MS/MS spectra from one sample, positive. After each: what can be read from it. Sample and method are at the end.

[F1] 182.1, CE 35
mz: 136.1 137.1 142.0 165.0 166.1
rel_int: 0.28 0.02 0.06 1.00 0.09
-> Ion formula C9H12NO3+; adduct and structure open. This scan alone may not settle the call. tR 660 s.

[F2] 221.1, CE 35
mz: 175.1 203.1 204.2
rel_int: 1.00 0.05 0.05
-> Ion formula probably C11H13N2O3+. This spectrum alone may not be enough to confirm it. tR 701 s.

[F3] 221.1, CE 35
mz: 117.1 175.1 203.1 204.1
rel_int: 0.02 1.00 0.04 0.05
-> Ion formula probably C11H13N2O3+. This scan alone may not settle the call. tR 668 s.

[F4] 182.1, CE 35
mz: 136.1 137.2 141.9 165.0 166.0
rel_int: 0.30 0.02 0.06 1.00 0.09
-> Ion formula C9H12NO3+; adduct and structure open. This scan alone may not settle the call. tR 662 s.

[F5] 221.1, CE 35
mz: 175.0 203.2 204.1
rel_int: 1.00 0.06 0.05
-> Ion formula probably C11H13N2O3+. This scan alone may not settle the call. tR 659 s.

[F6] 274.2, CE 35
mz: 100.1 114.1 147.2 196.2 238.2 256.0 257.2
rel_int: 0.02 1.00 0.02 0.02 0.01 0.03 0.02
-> Ion formula probably C12H24N3O4+. This spectrum alone may not be enough to confirm it. tR 658 s.

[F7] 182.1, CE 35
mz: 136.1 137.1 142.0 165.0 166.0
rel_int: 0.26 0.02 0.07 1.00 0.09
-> Ion formula C9H12NO3+; adduct and structure open. This scan alone may not settle the call. tR 673 s.

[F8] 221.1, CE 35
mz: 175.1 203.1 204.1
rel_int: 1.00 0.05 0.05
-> Ion formula probably C11H13N2O3+. This spectrum alone may not be enough to confirm it. tR 694 s.

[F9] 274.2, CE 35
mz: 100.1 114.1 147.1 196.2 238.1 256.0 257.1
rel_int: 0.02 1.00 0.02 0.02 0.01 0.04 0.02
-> Ion formula probably C12H24N3O4+. This spectrum alone may not be enough to confirm it. tR 661 s.

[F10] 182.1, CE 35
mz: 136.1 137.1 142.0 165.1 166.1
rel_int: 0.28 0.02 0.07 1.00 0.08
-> Ion formula C9H12NO3+; adduct and structure open. This scan alone may not settle the call. tR 675 s.

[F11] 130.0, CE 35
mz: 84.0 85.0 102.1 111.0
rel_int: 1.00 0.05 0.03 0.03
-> Ion formula probably C5H8NO3+. This scan alone may not settle the call. tR 686 s.

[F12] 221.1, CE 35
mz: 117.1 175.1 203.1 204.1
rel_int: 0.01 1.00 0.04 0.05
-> Ion formula probably C11H13N2O3+. This scan alone may not settle the call. tR 672 s.

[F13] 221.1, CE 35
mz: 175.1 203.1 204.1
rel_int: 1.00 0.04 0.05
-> Ion formula probably C11H13N2O3+. This spectrum alone may not be enough to confirm it. tR 692 s.

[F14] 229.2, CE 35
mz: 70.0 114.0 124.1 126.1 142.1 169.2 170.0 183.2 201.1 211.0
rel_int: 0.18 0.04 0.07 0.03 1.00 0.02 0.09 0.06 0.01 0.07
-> Ion formula probably C11H21N2O3+. This spectrum alone may not be enough to confirm it. tR 715 s.
Possible structures for C11H20N2O3 [M+H]+ (probability): Tmap, CC(C(=O)N1CCCC1C(=O)[O-])[N+](C)(C)C, p=0.38 | none of these, p=0.62

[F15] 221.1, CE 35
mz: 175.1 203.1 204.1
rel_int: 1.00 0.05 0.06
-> Ion formula probably C11H13N2O3+. This spectrum alone may not be enough to confirm it. tR 707 s.

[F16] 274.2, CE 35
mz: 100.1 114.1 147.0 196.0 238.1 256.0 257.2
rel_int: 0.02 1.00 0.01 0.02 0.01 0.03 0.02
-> Ion formula probably C12H24N3O4+. This spectrum alone may not be enough to confirm it. tR 663 s.

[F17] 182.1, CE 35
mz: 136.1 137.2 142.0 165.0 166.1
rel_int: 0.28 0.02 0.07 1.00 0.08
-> Ion formula C9H12NO3+; adduct and structure open. This scan alone may not settle the call. tR 669 s.

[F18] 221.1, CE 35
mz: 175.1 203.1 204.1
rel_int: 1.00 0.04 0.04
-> Ion formula probably C11H13N2O3+. This scan alone may not settle the call. tR 674 s.

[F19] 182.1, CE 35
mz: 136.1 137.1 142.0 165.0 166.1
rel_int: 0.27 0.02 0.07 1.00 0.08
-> Ion formula C9H12NO3+; adduct and structure open. This scan alone may not settle the call. tR 671 s.

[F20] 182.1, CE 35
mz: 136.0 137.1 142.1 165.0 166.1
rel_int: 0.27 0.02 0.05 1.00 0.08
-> Ion formula C9H12NO3+; adduct and structure open. This scan alone may not settle the call. tR 664 s.

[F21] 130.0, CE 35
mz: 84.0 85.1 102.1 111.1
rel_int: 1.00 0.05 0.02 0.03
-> Ion formula probably C5H8NO3+. This scan alone may not settle the call. tR 684 s.

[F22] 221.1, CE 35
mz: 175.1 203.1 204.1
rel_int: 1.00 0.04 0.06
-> Ion formula probably C11H13N2O3+. This spectrum alone may not be enough to confirm it. tR 680 s.

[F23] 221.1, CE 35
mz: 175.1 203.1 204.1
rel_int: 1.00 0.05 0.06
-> Ion formula probably C11H13N2O3+. This spectrum alone may not be enough to confirm it. tR 711 s.

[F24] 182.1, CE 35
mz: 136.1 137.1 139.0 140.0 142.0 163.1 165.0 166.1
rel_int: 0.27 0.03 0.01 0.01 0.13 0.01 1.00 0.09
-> Ion formula C9H12NO3+; adduct and structure open. This scan alone may not settle the call. tR 688 s.

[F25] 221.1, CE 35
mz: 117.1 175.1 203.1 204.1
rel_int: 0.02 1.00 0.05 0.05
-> Ion formula probably C11H13N2O3+. This scan alone may not settle the call. tR 666 s.

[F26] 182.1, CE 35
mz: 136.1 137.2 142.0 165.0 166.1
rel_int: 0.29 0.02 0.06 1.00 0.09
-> Ion formula C9H12NO3+; adduct and structure open. This scan alone may not settle the call. tR 667 s.

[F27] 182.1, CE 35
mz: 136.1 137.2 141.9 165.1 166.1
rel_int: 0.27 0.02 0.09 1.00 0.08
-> Ion formula C9H12NO3+; adduct and structure open. This scan alone may not settle the call. tR 677 s.

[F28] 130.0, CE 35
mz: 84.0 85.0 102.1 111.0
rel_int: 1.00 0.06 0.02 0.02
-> Ion formula probably C5H8NO3+. This scan alone may not settle the call. tR 679 s.

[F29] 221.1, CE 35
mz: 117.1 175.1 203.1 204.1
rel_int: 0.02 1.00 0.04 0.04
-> Ion formula probably C11H13N2O3+. This scan alone may not settle the call. tR 669 s.

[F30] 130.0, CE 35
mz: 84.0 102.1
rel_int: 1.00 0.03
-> Ion formula probably C5H8NO3+. This scan alone may not settle the call. tR 672 s.

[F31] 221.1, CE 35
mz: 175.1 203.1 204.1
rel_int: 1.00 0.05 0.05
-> Ion formula probably C11H13N2O3+. This spectrum alone may not be enough to confirm it. tR 710 s.

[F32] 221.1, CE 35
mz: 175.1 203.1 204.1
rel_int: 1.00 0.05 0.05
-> Ion formula probably C11H13N2O3+. This scan alone may not settle the call. tR 676 s.

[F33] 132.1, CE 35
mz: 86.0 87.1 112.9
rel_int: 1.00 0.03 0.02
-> Ion formula probably C6H14NO2+. This scan alone may not settle the call. tR 696 s.

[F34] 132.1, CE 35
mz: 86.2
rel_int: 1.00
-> Ion formula probably C6H14NO2+. This scan alone may not settle the call. tR 694 s.

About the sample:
Listed for the study as a whole: Physcomitrium patens, blank sample
Instrument: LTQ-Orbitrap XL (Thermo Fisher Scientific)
Sample: organism: Physcomitrium patens; strain: Gransden; tissue: gametophore
Title: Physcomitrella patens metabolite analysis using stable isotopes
